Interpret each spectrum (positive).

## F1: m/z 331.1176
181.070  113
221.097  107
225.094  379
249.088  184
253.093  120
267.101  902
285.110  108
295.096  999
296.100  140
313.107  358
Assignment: Likely formula C18H18O6 ([M+H]+, ion C18H19O6+). Estimated probability 0.82. Observed at 3.0 min.
Peak formulas, by exact mass: m/z 181.070 C6H13O6+ | m/z 221.097 C16H13O+ | m/z 267.101 C17H15O3+ | m/z 285.110 C17H17O4+ | m/z 295.096 C18H15O4+ | m/z 313.107 C18H17O5+

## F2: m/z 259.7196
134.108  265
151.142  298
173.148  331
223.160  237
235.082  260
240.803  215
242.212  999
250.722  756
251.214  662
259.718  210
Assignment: Formula: undetermined. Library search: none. Observed at 3.0 min.

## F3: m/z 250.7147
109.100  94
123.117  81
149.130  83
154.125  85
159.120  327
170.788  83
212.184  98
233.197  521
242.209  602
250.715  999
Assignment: Formula: undetermined. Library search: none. Observed at 3.0 min.

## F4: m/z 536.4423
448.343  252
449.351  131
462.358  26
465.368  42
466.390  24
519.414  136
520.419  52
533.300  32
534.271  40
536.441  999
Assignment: Best ion formula, uncertain: C31H58N3O4+. Estimated probability 0.90. Observed at 3.0 min.
Peak formulas, by exact mass: m/z 448.343 C27H46NO4+ | m/z 462.358 C28H48NO4+ | m/z 465.368 C27H49N2O4+ | m/z 466.390 C28H52NO4+ | m/z 519.414 C31H55N2O4+ | m/z 536.441 C31H58N3O4+ (precursor)

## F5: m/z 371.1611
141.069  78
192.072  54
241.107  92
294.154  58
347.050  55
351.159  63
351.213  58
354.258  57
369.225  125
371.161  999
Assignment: Best ion formula, uncertain: C20H28KO4+. This ion alone may not settle the call. Observed at 3.1 min.

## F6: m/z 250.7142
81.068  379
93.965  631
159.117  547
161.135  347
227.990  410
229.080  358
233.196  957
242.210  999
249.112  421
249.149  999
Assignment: Formula: undetermined. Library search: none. Observed at 3.1 min.

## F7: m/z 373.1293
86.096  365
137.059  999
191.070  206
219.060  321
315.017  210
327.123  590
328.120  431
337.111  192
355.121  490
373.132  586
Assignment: Losses from the precursor: CH2O2 to 327.123. Fragments with one fitting formula: 86.096 C5H12N+. Commonly read as 86.096 (leucine or isoleucine immonium), though other structures fit. Tentative formulas, best first: C21H17N4O3+ (74% of fragment height). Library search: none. Observed at 3.1 min.

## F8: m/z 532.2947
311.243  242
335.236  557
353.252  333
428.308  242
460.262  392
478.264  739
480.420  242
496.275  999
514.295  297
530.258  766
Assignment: Best ion formula, uncertain: C26H46NO8S+. Estimated probability 0.63. Observed at 3.1 min.
Peak formulas, by exact mass: m/z 335.236 C24H31O+ | m/z 478.264 C26H40NO5S+ | m/z 496.275 C26H42NO6S+
Chance of each structure for C26H45NO8S [M+H]+: CCC12CCC(O)CC1C(O)C(O)C1C3CCC(C(C)CCC(=O)NCCS(=O)(=O)O)C3C(O)CC12 18% | CC(CCC(=O)NCCS(=O)(=O)O)C1CCC2(O)C3C(O)CC4CC(O)CC(O)C4(C)C3CCC12C 10% | CC(CCC(=O)NCCS(=O)(=O)O)C1CCC2C3C(O)CC4C(O)C(O)CCC4(C)C3CC(O)C12C 7% | CC(CC(O)C(=O)NCCS(=O)(=O)O)C1CC(O)C2C3C(O)CC4CC(O)CCC4(C)C3CCC12C 5% | not listed 60%

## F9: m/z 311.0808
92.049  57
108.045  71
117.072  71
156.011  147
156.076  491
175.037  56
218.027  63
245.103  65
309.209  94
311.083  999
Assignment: [M+H]+ of C12H14N4O4S; best candidate, uncertain: Sulfadimethoxine, COc1cc(NS(=O)(=O)c2ccc(N)cc2)nc(OC)n1. Class: Benzene and substituted derivatives. Estimated probability 0.62. Observed at 3.2 min.
Peak formulas, by exact mass: m/z 92.049 C6H6N+ | m/z 108.045 C6H6NO+ | m/z 156.011 C6H6NO2S+ | m/z 156.076 C6H10N3O2+ | m/z 218.027 C11H8NO2S+ | m/z 245.103 C12H13N4O2+ | m/z 311.083 C12H15N4O4S+ (precursor)
Chance of each structure for C12H14N4O4S [M+H]+: Sulfadimethoxine, COc1cc(NS(=O)(=O)c2ccc(N)cc2)nc(OC)n1 62% | sulphamoprine, COc1cc(OC)nc(NS(=O)(=O)c2ccc(N)cc2)n1 22% | Sulfadoxine, COc1ncnc(NS(=O)(=O)c2ccc(N)cc2)c1OC 10% | not listed 6%

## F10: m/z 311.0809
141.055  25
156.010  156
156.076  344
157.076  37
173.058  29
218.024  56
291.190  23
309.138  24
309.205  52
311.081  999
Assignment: [M+H]+ of C12H14N4O4S; best candidate, uncertain: Sulfadimethoxine, COc1cc(NS(=O)(=O)c2ccc(N)cc2)nc(OC)n1. Class: Benzene and substituted derivatives. Estimated probability 0.57. Observed at 3.2 min.
Peak formulas, by exact mass: m/z 141.055 C7H9O3+ | m/z 156.010 C6H6NO2S+ | m/z 156.076 C6H10N3O2+ | m/z 157.076 C10H9N2+ | m/z 218.024 C6H8N3O4S+ | m/z 311.081 C12H15N4O4S+ (precursor)
Chance of each structure for C12H14N4O4S [M+H]+: Sulfadimethoxine, COc1cc(NS(=O)(=O)c2ccc(N)cc2)nc(OC)n1 57% | Sulfadoxine, COc1ncnc(NS(=O)(=O)c2ccc(N)cc2)c1OC 22% | sulphamoprine, COc1cc(OC)nc(NS(=O)(=O)c2ccc(N)cc2)n1 11% | not listed 10%

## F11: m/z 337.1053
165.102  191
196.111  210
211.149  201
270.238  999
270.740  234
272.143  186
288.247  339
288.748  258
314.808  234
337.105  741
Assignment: The ion is C18H18NaO5+. This ion alone may not settle the call. Much of the strong signal is not assigned to this ion. Observed at 3.3 min.

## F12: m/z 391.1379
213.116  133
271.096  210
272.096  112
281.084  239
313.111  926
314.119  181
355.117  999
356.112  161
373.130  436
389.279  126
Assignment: Best ion formula, uncertain: C20H23O8+. Much of the strong signal is not assigned to this ion. Observed at 3.3 min.

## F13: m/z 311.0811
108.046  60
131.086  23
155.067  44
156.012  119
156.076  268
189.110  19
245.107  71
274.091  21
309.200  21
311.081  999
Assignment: [M+H]+ of C12H14N4O4S; best candidate, uncertain: Sulfadimethoxine, COc1cc(NS(=O)(=O)c2ccc(N)cc2)nc(OC)n1. Class: Benzene and substituted derivatives. Estimated probability 0.57. Observed at 3.3 min.
Peak formulas, by exact mass: m/z 131.086 C10H11+ | m/z 156.012 C6H6NO2S+ | m/z 156.076 C6H10N3O2+ | m/z 311.081 C12H15N4O4S+ (precursor)
Chance of each structure for C12H14N4O4S [M+H]+: Sulfadimethoxine, COc1cc(NS(=O)(=O)c2ccc(N)cc2)nc(OC)n1 57% | Sulfadoxine, COc1ncnc(NS(=O)(=O)c2ccc(N)cc2)c1OC 21% | sulphamoprine, COc1cc(OC)nc(NS(=O)(=O)c2ccc(N)cc2)n1 12% | not listed 10%

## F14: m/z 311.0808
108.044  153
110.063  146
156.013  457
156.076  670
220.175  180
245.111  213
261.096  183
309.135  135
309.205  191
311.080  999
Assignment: Tentatively Sulfadimethoxine, COc1cc(NS(=O)(=O)c2ccc(N)cc2)nc(OC)n1 or a related isomer (C12H14N4O4S, [M+H]+). Observed at 3.3 min.

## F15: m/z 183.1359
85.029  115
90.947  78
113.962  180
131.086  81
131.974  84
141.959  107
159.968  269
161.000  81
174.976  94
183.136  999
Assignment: Formula: undetermined. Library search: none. Observed at 3.4 min.

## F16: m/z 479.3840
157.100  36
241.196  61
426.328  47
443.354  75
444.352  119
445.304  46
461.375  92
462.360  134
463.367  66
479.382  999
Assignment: Best ion formula, uncertain: C28H51N2O4+. Observed at 3.5 min.

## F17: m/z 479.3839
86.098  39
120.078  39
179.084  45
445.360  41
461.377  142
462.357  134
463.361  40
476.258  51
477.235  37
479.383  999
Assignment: Best ion formula, uncertain: C28H51N2O4+. Observed at 3.5 min.

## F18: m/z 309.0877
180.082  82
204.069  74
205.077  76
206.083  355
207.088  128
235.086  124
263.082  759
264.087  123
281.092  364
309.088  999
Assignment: [M+H]+ of C17H12N2O4, probably Flazin, O=C(O)c1cc2c([nH]c3ccccc32)c(-c2ccc(CO)o2)n1. Estimated probability 0.78. Observed at 3.5 min.
Peak formulas, by exact mass: m/z 205.077 C14H9N2+ | m/z 235.086 C15H11N2O+ | m/z 263.082 C16H11N2O2+ | m/z 281.092 C16H13N2O3+ | m/z 309.088 C17H13N2O4+ (precursor)
Chance of each structure for C17H12N2O4 [M+H]+: Flazin, O=C(O)c1cc2c([nH]c3ccccc32)c(-c2ccc(CO)o2)n1 78% | not listed 22%

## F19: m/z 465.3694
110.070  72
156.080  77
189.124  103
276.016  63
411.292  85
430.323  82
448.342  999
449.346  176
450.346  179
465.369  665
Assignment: Best ion formula, uncertain: C27H49N2O4+. Estimated probability 0.68. Observed at 3.5 min.
Peak formulas, by exact mass: m/z 156.080 C11H10N+ | m/z 189.124 C8H17N2O3+ | m/z 448.342 C27H46NO4+ | m/z 465.369 C27H49N2O4+ (precursor)

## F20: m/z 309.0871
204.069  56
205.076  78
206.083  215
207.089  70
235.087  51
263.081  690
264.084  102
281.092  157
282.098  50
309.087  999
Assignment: [M+H]+ of C17H12N2O4, probably Flazin, O=C(O)c1cc2c([nH]c3ccccc32)c(-c2ccc(CO)o2)n1. Estimated probability 0.79. Observed at 3.5 min.
Peak formulas, by exact mass: m/z 205.076 C14H9N2+ | m/z 235.087 C15H11N2O+ | m/z 263.081 C16H11N2O2+ | m/z 281.092 C16H13N2O3+ | m/z 309.087 C17H13N2O4+ (precursor)
Chance of each structure for C17H12N2O4 [M+H]+: Flazin, O=C(O)c1cc2c([nH]c3ccccc32)c(-c2ccc(CO)o2)n1 79% | not listed 21%

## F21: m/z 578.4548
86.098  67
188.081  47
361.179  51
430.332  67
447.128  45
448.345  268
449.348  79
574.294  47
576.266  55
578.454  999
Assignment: The ion is C33H60N3O5+. A better scan would help confirm this. Observed at 3.5 min.

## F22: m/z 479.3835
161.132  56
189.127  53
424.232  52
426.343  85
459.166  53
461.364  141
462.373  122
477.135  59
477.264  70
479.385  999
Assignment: The ion is C28H51N2O4+. A better scan would help confirm this. Observed at 3.5 min.

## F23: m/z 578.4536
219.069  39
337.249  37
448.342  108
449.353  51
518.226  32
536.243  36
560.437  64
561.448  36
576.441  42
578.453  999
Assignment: The ion is C33H60N3O5+. A better scan would help confirm this. Observed at 3.6 min.

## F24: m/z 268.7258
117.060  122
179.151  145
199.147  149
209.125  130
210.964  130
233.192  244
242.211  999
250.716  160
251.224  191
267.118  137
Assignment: Losses from the precursor: H2O to 250.716. Formula: undetermined. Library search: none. Observed at 3.6 min.

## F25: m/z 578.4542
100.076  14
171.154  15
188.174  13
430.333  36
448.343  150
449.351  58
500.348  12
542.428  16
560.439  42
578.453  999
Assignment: [M+H]+ of C33H59N3O5; best candidate, uncertain: CC(=O)NCCCCNCCCNC(=O)CCC(C)C1CCC2C3C(O)C(O)C4CC(O)CCC4(C)C3CCC12C. Class: Steroids and steroid derivatives. Estimated probability 0.54. Observed at 3.6 min.
Peak formulas, by exact mass: m/z 100.076 C5H10NO+ | m/z 430.333 C27H44NO3+ | m/z 448.343 C27H46NO4+ | m/z 449.351 C30H45N2O+ | m/z 542.428 C33H56N3O3+ | m/z 560.439 C33H58N3O4+ | m/z 578.453 C33H60N3O5+ (precursor)
Chance of each structure for C33H59N3O5 [M+H]+: CC(=O)NCCCCNCCCNC(=O)CCC(C)C1CCC2C3C(O)C(O)C4CC(O)CCC4(C)C3CCC12C 54% | N-acetyl-spermidine-CA, CC(=O)NCCCCNCCCNC(=O)CCC(C)C1CCC2C3C(O)CC4CC(O)CCC4(C)C3CC(O)C12C 5% | CC(=O)NCCCNCCCCNC(=O)CCC(C)C1CCC2C3C(O)CC4CC(O)CCC4(C)C3CC(O)C12C (in silico) 3% | not listed 38%

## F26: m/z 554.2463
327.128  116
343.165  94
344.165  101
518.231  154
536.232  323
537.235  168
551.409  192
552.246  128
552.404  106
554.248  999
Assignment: Losses from the precursor: H2O to 536.232. Formula: undetermined. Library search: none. Observed at 3.7 min.

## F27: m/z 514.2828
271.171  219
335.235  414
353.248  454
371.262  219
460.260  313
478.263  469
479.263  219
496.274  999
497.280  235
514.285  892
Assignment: [M+H]+ of C26H43NO7S; best candidate, uncertain: CC(CCC(=O)NCCS(=O)(=O)O)C1CCC2C3C(O)CC4CC(O)CCC4(C)C3CC(=O)C12C. Estimated probability 0.63. Observed at 3.8 min.
Peak formulas, by exact mass: m/z 271.171 C15H27O2S+ | m/z 335.235 C24H31O+ | m/z 371.262 C21H39O3S+ | m/z 478.263 C26H40NO5S+ | m/z 496.274 C26H42NO6S+ | m/z 514.285 C26H44NO7S+ (precursor)
Chance of each structure for C26H43NO7S [M+H]+: CC(CCC(=O)NCCS(=O)(=O)O)C1CCC2C3C(O)CC4CC(O)CCC4(C)C3CC(=O)C12C 63% | not listed 37%

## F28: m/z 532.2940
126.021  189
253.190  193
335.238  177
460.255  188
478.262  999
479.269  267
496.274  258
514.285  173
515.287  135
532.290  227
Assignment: Likely formula C26H45NO8S ([M+H]+, ion C26H46NO8S+). Estimated probability 0.76. Observed at 3.8 min.
Peak formulas, by exact mass: m/z 126.021 C2H8NO3S+ | m/z 478.262 C26H40NO5S+ | m/z 496.274 C26H42NO6S+ | m/z 514.285 C26H44NO7S+ | m/z 532.290 C26H46NO8S+ (precursor)
Chance of each structure for C26H45NO8S [M+H]+: CC(CC(O)C(=O)NCCS(=O)(=O)O)C1CCC2C3C(O)CC4CC(O)CCC4(C)C3CC(O)C12C 15% | CC(CC(O)C(=O)NCCS(=O)(=O)O)C1CC(O)C2C3C(O)CC4CC(O)CCC4(C)C3CCC12C 3% | not listed 82%

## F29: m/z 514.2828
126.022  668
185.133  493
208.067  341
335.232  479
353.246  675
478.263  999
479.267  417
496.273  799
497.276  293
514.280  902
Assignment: Likely formula C26H43NO7S ([M+H]+, ion C26H44NO7S+). Class: Steroids and steroid derivatives. Estimated probability 0.84. Observed at 3.8 min.
Peak formulas, by exact mass: m/z 126.022 C2H8NO3S+ | m/z 185.133 C14H17+ | m/z 353.246 C24H33O2+ | m/z 478.263 C26H40NO5S+ | m/z 496.273 C26H42NO6S+ | m/z 514.280 C26H44NO7S+ (precursor)

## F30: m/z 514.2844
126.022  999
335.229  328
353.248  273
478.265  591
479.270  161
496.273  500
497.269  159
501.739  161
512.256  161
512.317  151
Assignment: Best ion formula, uncertain: C26H44NO7S+. Estimated probability 0.80. Observed at 3.8 min.
Peak formulas, by exact mass: m/z 126.022 C2H8NO3S+ | m/z 478.265 C26H40NO5S+ | m/z 496.273 C26H42NO6S+

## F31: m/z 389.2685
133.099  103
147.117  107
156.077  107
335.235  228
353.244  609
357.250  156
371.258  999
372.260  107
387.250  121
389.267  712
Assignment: Likely formula C24H36O4 ([M+H]+, ion C24H37O4+). Estimated probability 0.81. Observed at 3.9 min.
Peak formulas, by exact mass: m/z 147.117 C11H15+ | m/z 335.235 C24H31O+ | m/z 353.244 C24H33O2+ | m/z 371.258 C24H35O3+ | m/z 389.267 C24H37O4+ (precursor)
Chance of each structure for C24H36O4 [M+H]+: 3beta-Hydroxy-11-oxo-5beta-chol-8-en-24-oic Acid, CC(CCC(=O)O)C1CCC2C3=C(C(=O)CC21C)C1(C)CCC(O)CC1CC3 7% | 3,12-Diketocholanic acid, CC(CCC(=O)O)C1CCC2C3CCC4CC(=O)CCC4(C)C3CC(=O)C12C 5% | 3alpha-Hydroxy-15-oxo-5beta-chol-8-en-24-oic Acid, CC(CCC(=O)O)C1CC(=O)C2C3=C(CCC21C)C1(C)CCC(O)CC1CC3 4% | not listed 84%

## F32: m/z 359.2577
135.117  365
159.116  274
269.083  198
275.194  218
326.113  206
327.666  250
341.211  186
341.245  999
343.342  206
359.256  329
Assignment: The ion is C23H35O3+. Much of the strong signal is not assigned to this ion. Observed at 3.9 min.

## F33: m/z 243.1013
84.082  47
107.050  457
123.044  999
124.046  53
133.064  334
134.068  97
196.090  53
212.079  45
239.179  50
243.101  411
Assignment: Likely formula C15H14O3 ([M+H]+, ion C15H15O3+). A better scan would help confirm this. Estimated probability 0.81. Observed at 4.0 min.
Peak formulas, by exact mass: m/z 107.050 C7H7O+ | m/z 123.044 C7H7O2+ | m/z 133.064 C9H9O+ | m/z 243.101 C15H15O3+ (precursor)
Chance of each structure for C15H14O3 [M+H]+: Equol, Oc1ccc(C2COc3cc(O)ccc3C2)cc1 31% | 3-(3-hydroxyphenyl)-3,4-dihydro-2H-1-benzopyran-7-ol, Oc1cccc(C2COc3cc(O)ccc3C2)c1 4% | not listed 65%

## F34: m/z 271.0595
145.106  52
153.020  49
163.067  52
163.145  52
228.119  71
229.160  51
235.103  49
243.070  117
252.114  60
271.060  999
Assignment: Best ion formula, uncertain: C15H11O5+. Observed at 4.0 min.

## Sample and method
Source: Mus musculus
MS platform: maXis
Material: cecum
Dataset: CalTech murine model autism study
MassIVE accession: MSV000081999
